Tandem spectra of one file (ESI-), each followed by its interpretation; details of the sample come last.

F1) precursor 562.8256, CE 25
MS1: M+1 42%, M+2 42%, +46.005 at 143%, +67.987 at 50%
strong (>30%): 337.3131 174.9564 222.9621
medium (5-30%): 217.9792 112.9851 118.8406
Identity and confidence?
Likely inorganic or metal-containing ion. Observed at 4.0 min.

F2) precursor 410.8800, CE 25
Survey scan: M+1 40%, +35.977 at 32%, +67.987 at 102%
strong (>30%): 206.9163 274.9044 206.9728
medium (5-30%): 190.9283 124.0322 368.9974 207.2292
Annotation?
Likely inorganic or metal-containing ion. Observed at 4.0 min.

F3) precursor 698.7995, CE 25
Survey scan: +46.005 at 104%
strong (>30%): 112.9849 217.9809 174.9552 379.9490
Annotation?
Likely inorganic or metal-containing ion. Observed at 4.1 min.

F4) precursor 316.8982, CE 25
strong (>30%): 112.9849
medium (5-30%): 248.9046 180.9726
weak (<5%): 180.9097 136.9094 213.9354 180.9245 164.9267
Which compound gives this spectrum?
Likely inorganic or metal-containing ion. The spectrum may be mixed. Observed at 4.1 min.

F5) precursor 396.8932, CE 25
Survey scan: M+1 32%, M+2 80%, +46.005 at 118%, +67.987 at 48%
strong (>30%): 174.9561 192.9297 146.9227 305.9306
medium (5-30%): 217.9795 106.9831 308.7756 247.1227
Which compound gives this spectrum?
Likely inorganic or metal-containing ion. Observed at 4.1 min.

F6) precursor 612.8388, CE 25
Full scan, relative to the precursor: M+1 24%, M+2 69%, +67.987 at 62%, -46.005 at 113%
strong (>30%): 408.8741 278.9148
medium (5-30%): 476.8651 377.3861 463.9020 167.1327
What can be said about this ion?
Likely inorganic or metal-containing ion. Observed at 4.1 min.

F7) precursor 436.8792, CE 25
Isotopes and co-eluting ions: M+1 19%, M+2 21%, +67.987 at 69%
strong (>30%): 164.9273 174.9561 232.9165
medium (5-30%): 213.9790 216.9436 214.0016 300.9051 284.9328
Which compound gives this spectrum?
Likely inorganic or metal-containing ion. Observed at 4.2 min.

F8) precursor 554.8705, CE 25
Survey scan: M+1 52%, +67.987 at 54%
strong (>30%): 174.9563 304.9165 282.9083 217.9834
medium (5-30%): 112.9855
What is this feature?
Likely inorganic or metal-containing ion. Observed at 4.2 min.

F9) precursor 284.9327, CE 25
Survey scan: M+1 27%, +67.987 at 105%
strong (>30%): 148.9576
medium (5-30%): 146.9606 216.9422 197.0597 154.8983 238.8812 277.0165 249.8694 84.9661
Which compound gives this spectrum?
Likely inorganic or metal-containing ion. Observed at 4.2 min.

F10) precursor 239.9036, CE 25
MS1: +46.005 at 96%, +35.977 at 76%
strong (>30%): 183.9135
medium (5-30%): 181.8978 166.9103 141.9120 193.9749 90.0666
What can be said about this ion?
Likely inorganic or metal-containing ion. Observed at 4.2 min.

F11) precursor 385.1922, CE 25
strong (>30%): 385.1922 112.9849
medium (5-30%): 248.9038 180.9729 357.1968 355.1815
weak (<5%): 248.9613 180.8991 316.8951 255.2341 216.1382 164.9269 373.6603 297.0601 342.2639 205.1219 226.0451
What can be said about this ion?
Unknown. The spectrum may be mixed. Observed at 4.4 min.

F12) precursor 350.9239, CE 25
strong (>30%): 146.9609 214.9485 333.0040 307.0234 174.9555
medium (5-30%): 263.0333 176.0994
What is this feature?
Likely inorganic or metal-containing ion. The spectrum may be mixed. Observed at 4.4 min.

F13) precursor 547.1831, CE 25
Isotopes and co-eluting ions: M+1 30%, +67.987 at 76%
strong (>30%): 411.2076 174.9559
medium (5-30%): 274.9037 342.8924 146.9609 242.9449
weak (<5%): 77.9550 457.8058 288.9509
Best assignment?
Tentative formulas, best first: C21H32N4O11P-, score 0.12. Observed at 4.5 min.

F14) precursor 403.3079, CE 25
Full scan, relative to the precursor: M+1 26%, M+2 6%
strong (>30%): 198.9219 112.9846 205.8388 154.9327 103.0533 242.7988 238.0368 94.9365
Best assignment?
Best ion formula, uncertain: C22H43O6-. This scan alone may not settle the call. Some main peaks are unassigned, so the spectrum may be mixed. Observed at 4.6 min.

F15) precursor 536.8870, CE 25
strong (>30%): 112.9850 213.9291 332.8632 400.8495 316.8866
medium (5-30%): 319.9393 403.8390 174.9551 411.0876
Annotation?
Likely inorganic or metal-containing ion. Observed at 4.6 min.

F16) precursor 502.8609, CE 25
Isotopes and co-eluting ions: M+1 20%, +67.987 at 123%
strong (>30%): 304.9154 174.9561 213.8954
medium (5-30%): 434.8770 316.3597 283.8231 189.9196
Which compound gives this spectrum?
Likely inorganic or metal-containing ion. This scan alone may not settle the call. Observed at 4.7 min.

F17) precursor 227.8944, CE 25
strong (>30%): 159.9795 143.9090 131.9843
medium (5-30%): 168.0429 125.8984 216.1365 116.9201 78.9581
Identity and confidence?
Likely inorganic or metal-containing ion. Observed at 4.7 min.

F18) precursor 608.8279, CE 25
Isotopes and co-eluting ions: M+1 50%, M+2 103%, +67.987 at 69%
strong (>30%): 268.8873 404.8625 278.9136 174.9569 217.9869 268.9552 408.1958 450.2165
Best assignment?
Likely inorganic or metal-containing ion. Observed at 4.8 min.

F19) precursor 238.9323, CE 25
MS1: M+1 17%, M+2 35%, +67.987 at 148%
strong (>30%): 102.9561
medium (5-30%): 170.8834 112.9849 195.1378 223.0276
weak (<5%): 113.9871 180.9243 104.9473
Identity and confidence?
Likely inorganic or metal-containing ion. Observed at 4.8 min.

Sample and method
Species: Homo sapiens
Instrument: ABI Sciex 6600 TripleTOF
Study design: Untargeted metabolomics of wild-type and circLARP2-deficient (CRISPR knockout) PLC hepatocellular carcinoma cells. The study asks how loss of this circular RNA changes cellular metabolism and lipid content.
Genotype: circLARP2 knockout
Strain: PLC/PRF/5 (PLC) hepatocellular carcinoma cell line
Material: Cultured cells
This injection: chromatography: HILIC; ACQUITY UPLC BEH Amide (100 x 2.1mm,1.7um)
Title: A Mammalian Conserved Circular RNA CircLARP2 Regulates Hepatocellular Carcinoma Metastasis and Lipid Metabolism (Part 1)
